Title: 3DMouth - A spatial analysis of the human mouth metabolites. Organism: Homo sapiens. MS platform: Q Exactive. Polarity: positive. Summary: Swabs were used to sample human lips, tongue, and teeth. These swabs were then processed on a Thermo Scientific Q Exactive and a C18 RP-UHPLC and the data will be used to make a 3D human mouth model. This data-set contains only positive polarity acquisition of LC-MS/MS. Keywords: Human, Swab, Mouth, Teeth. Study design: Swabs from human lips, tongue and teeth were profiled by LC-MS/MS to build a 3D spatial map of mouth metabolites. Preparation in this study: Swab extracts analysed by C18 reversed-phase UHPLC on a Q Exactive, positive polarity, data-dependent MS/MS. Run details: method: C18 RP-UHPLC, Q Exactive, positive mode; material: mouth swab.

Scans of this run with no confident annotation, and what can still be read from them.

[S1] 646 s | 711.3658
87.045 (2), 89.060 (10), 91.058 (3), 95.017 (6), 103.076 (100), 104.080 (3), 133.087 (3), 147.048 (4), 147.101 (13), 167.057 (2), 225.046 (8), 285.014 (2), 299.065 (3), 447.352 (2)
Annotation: By mass alone: 103.076 C5H11O2+, 89.060 C4H9O2+.

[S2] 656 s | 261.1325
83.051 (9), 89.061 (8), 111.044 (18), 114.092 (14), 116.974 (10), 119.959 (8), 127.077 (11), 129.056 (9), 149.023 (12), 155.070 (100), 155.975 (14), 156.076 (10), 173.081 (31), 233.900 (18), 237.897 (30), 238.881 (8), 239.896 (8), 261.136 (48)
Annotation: Probably not a sample metabolite as such: magnesium adduct ion, MgC12H19N3O2+.

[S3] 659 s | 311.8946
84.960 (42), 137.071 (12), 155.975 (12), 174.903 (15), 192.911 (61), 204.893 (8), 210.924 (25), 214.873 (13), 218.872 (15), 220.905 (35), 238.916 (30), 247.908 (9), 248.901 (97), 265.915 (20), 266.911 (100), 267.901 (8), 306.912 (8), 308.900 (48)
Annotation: Likely inorganic or metal-containing ion.

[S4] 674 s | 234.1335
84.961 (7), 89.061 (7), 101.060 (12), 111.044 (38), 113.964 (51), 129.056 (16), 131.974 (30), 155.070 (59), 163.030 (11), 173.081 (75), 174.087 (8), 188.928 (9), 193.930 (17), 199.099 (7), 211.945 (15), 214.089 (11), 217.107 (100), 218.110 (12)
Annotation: Tentatively Lactone G (AA-DEG), O=C1CCCCC(=O)OCCOCCO1 or a related isomer (C10H16O5, [M+NH4]+).
Peaks: 217.107 C10H17O5+ | 111.044 C6H7O2+ | 101.060 C5H9O2+
Chance of each structure for C10H16O5 [M+NH4]+: Lactone G (AA-DEG), O=C1CCCCC(=O)OCCOCCO1: 0.43 | 1,2,7-trioxacyclotridecane-8,13-dione, O=C1CCCCC(=O)OOCCCCO1: 0.03 | not listed: 0.54

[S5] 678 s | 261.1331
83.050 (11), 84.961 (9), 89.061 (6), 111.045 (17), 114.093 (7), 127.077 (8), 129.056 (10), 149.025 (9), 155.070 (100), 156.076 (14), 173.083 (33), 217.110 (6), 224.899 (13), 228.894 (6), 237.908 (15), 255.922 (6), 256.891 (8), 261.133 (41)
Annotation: Probably not a sample metabolite as such: magnesium adduct ion, MgC12H19N3O2+.

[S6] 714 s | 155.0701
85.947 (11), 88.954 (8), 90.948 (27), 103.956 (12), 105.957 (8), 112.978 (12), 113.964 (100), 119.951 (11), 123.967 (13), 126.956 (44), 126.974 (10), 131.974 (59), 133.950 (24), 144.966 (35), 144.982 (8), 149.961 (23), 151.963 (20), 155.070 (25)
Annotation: Ion formula C8H11O3+; adduct and structure open. Possibly formed in the source. Some main peaks are unassigned, so the spectrum may be mixed.
